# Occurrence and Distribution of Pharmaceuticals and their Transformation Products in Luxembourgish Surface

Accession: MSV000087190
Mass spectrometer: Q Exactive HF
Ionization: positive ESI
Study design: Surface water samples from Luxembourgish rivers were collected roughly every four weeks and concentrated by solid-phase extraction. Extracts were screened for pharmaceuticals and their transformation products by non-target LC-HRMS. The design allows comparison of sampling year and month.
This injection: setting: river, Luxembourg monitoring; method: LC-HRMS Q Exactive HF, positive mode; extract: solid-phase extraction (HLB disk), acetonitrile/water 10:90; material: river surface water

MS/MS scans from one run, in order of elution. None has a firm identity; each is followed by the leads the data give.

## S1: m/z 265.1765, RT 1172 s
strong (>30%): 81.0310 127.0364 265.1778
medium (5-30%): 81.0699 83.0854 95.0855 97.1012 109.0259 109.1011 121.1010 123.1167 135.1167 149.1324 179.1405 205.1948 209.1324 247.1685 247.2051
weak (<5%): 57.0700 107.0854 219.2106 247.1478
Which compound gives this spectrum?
By mass alone: 123.1167 C9H15+, 109.1011 C8H13+, 97.1012 C7H13+, 95.0855 C7H11+, 83.0854 C6H11+, 81.0699 C6H9+. No confident formula. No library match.

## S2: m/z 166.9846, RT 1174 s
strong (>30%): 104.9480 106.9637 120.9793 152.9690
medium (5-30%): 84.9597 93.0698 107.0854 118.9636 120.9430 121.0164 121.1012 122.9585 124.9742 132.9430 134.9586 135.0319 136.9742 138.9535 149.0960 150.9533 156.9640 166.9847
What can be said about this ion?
Reads as inorganic or metal-containing ion. (p = 0.80)

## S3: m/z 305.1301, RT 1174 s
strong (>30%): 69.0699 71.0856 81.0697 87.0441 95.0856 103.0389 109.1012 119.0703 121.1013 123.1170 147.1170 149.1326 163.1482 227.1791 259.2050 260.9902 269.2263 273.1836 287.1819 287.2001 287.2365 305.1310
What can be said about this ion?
Composition C12H27NaO3PS+; not identified further. Another ion of the same compound would help confirm this.

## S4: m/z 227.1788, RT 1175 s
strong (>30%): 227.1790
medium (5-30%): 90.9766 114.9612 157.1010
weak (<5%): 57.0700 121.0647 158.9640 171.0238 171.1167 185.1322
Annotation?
Composition C17H23+; not identified further. A better scan would help confirm this.

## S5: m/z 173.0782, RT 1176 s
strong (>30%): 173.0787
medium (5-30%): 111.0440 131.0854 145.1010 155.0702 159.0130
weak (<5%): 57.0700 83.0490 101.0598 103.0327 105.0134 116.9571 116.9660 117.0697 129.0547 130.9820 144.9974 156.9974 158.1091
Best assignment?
Best ion formula, uncertain: C6H14NaO4+. Another ion of the same compound would help confirm this.

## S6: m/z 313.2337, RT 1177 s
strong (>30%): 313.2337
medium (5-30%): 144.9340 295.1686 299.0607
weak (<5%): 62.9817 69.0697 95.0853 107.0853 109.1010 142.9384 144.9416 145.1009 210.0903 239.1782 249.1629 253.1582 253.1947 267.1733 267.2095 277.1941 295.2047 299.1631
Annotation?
Composition C16H34NaO4+; not identified further. Another ion of the same compound would help confirm this.

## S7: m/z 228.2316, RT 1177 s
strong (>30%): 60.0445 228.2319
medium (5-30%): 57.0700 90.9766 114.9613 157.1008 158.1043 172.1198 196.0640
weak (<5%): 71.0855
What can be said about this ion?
Likely formula C14H29NO ([M+H]+, ion C14H30NO+). (p = 0.83).
Candidates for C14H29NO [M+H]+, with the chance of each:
  N-dodecylacetamide, CCCCCCCCCCCCNC(C)=O: 0.28
  none of these: 0.72
Peak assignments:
  57.0700 = C4H9+
  60.0445 = C2H6NO+
  71.0855 = C5H11+
  228.2319 = C14H30NO+ (precursor)

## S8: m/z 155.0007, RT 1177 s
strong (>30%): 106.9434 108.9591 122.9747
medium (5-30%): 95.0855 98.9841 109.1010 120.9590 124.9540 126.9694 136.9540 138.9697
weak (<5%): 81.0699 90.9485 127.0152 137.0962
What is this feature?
Mass differences fit C2H4 to 126.9694, CH4O to 122.9747, C2H6O to 108.9591. No confident formula. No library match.
